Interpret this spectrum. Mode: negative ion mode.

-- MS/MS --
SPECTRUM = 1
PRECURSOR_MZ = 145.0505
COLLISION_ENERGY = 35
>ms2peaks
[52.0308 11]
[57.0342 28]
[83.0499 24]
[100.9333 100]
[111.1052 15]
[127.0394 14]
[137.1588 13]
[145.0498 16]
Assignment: Losses from the precursor: H2O to 127.0394. Main product ions: 127.0394 C6H7O3-, 83.0499 C5H7O-, 57.0342 C3H5O-. Ion formula probably C6H9O4-. Much of the strong signal is not assigned to this ion. It comes off at 204 s.

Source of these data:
Source: Vibrio cholerae
Mass spectrometer: Thermo Fusion Orbitrap
Sample: material: bacterial cells; strain: N16961 background; method: rp neg; sample source: Bacterial origin; factor: mutanat
Dataset: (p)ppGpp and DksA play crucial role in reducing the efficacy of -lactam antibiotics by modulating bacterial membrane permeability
